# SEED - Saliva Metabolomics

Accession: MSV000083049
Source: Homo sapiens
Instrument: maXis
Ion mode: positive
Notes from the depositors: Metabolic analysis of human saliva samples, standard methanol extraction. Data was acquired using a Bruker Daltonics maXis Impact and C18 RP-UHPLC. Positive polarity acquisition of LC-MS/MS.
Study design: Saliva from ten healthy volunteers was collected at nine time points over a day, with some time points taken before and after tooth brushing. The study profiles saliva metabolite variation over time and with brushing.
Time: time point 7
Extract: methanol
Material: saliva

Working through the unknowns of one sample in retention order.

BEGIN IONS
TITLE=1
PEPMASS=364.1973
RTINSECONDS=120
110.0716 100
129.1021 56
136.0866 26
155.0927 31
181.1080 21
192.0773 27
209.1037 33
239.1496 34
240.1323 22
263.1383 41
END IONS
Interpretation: No confident formula. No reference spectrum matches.

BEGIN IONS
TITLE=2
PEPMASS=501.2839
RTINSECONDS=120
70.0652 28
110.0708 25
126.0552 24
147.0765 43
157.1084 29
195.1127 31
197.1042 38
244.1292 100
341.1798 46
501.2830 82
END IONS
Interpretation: By mass alone: 70.0652 C4H8N+. No confident formula. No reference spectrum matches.

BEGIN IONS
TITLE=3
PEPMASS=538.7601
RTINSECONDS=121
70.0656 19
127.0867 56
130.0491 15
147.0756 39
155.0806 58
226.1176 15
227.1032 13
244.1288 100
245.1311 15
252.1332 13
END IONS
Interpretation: By mass alone: 147.0756 C5H11N2O3+, 70.0656 C4H8N+. No confident formula. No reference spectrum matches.

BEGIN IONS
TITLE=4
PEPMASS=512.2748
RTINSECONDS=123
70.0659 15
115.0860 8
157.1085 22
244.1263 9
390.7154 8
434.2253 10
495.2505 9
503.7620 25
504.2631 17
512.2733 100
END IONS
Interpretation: Tentative composition C23H38N5O8+. Another ion of the same compound would help confirm this.
Peak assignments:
  m/z 512.2733 C23H38N5O8+ (precursor)
  m/z 495.2505 C23H35N4O8+ loss of NH3
  m/z 434.2253 C17H32N5O8+ loss of C6H6
  m/z 244.1263 C5H18N5O6+
  m/z 157.1085 C6H13N4O+
  m/z 70.0659 C4H8N+

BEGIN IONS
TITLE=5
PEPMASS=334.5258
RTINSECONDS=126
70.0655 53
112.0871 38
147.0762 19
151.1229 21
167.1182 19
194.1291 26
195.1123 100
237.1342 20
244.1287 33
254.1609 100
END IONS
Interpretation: By mass alone: 70.0655 C4H8N+. No confident formula. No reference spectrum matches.

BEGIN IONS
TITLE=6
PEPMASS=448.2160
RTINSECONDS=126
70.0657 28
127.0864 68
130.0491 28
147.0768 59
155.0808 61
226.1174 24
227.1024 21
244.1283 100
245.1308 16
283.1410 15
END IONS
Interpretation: By mass alone: 70.0657 C4H8N+. No confident formula. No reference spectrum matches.

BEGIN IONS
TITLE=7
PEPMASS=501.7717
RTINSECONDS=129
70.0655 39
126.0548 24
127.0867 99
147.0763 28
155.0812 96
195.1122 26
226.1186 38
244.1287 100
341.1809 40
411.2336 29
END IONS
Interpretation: By mass alone: 70.0655 C4H8N+. No confident formula. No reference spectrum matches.

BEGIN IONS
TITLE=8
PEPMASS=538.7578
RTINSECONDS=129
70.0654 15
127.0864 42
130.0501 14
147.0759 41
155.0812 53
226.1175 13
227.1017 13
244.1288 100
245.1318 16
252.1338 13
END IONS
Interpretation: By mass alone: 147.0759 C5H11N2O3+, 70.0654 C4H8N+. No confident formula. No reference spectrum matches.

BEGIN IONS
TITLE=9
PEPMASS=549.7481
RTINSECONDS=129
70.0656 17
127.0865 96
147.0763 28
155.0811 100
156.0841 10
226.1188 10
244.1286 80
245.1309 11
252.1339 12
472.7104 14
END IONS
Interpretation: By mass alone: 70.0656 C4H8N+. No confident formula. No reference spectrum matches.

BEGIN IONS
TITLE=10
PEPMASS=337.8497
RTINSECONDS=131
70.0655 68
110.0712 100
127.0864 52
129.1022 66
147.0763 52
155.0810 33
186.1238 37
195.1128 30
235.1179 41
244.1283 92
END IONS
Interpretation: By mass alone: 70.0655 C4H8N+. No confident formula. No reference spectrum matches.

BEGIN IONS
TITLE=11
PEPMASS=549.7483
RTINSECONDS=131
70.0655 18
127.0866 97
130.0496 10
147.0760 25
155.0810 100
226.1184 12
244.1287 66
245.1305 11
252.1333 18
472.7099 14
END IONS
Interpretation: By mass alone: 147.0760 C5H11N2O3+, 70.0655 C4H8N+. No confident formula. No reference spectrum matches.

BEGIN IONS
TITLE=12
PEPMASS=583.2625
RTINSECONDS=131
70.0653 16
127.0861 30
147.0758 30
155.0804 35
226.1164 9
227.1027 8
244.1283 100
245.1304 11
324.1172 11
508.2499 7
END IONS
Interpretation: By mass alone: 147.0758 C5H11N2O3+, 70.0653 C4H8N+. No confident formula. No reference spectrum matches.

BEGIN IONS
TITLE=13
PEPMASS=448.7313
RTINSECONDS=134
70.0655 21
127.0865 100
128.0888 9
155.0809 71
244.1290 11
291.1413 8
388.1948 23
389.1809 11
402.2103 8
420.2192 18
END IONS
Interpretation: By mass alone: 70.0655 C4H8N+. No confident formula. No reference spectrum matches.

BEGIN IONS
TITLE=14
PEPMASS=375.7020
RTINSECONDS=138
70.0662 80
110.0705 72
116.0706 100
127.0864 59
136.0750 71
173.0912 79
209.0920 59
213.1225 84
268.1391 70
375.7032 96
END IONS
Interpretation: By mass alone: 116.0706 C5H10NO2+, 70.0662 C4H8N+. No confident formula. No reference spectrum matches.

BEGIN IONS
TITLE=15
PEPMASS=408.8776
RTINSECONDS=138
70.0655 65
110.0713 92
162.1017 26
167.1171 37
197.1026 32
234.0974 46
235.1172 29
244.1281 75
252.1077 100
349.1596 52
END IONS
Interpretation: By mass alone: 70.0655 C4H8N+. No confident formula. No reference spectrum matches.

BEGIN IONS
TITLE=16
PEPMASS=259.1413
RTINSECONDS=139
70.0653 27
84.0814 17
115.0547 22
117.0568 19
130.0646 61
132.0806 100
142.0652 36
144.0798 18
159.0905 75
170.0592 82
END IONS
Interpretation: By mass alone: 84.0814 C5H10N+, 70.0653 C4H8N+. No confident formula. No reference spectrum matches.

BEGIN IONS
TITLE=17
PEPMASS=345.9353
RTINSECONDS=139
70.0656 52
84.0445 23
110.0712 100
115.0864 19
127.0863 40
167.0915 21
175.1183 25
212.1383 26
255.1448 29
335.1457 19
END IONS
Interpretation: By mass alone: 115.0864 C5H11N2O+, 70.0656 C4H8N+. No confident formula. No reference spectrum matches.

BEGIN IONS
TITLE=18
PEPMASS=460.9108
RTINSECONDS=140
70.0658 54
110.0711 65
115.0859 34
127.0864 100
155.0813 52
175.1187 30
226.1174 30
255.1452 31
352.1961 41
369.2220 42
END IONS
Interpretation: By mass alone: 115.0859 C5H11N2O+, 70.0658 C4H8N+. No confident formula. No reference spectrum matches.

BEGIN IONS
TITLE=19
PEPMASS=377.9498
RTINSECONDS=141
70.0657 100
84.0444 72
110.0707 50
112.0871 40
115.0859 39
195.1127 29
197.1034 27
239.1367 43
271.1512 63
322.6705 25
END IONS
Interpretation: By mass alone: 115.0859 C5H11N2O+, 70.0657 C4H8N+. No confident formula. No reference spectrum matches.

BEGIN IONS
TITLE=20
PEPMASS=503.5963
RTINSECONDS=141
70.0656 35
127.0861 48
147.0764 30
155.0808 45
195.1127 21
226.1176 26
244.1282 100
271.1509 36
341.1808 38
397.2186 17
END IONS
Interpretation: By mass alone: 70.0656 C4H8N+. No confident formula. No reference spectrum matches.

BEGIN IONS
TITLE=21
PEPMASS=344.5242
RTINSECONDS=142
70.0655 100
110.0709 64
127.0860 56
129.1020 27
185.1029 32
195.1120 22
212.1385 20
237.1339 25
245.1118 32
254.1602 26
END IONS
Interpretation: By mass alone: 70.0655 C4H8N+. No confident formula. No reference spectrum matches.

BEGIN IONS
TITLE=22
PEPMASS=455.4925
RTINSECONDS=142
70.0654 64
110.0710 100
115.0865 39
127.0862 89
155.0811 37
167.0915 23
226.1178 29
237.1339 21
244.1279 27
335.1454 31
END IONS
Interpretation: By mass alone: 115.0865 C5H11N2O+, 70.0654 C4H8N+. No confident formula. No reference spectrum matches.

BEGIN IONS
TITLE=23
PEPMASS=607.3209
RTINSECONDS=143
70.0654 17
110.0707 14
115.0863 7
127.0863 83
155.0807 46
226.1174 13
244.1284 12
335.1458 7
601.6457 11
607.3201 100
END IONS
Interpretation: By mass alone: 115.0863 C5H11N2O+, 70.0654 C4H8N+. No confident formula. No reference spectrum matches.

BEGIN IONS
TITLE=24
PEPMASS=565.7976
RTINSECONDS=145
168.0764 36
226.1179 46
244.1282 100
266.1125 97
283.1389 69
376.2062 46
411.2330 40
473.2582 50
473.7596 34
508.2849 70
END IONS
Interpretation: No confident formula. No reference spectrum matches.

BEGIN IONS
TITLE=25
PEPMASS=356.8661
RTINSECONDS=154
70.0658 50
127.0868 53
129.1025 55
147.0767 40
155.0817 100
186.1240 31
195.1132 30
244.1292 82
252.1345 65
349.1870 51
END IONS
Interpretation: By mass alone: 70.0658 C4H8N+. No confident formula. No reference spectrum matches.

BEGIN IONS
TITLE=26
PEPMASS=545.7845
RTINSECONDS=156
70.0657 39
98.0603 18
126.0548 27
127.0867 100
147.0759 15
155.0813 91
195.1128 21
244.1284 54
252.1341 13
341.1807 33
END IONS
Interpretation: By mass alone: 147.0759 C5H11N2O3+, 70.0657 C4H8N+. No confident formula. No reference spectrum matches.

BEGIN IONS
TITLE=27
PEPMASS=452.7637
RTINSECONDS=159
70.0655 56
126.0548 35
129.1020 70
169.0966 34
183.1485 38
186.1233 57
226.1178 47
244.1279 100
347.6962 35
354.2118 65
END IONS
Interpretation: By mass alone: 70.0655 C4H8N+. No confident formula. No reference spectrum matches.

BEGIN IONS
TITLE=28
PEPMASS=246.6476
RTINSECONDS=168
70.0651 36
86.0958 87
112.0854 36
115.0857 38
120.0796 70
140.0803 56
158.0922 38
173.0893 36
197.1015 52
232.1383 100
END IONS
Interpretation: No confident formula. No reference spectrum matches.

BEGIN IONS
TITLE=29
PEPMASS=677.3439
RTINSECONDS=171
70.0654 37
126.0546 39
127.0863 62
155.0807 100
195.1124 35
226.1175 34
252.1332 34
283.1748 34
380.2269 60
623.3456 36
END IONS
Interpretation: By mass alone: 70.0654 C4H8N+. No confident formula. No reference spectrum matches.

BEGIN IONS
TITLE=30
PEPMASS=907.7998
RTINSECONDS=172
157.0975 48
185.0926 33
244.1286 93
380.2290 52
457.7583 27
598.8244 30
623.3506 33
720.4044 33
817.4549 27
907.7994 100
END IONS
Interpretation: No confident formula. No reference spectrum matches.

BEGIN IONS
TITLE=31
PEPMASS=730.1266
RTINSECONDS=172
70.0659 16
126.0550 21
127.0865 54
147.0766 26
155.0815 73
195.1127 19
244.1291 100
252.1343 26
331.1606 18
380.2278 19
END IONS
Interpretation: By mass alone: 70.0659 C4H8N+. No confident formula. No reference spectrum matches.

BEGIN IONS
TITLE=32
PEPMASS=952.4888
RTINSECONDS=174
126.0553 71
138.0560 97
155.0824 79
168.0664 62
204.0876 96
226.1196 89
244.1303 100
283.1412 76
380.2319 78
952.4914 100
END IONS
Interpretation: No confident formula. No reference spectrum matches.

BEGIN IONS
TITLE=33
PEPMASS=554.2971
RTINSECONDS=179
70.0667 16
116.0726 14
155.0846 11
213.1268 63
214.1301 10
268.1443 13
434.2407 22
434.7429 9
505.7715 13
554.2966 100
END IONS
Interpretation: By mass alone: 116.0726 C5H10NO2+, 70.0667 C4H8N+. No confident formula. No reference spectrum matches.

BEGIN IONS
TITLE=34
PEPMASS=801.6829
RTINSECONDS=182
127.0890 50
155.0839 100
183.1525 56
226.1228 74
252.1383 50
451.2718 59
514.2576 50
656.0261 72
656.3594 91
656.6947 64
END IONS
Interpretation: No confident formula. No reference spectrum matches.
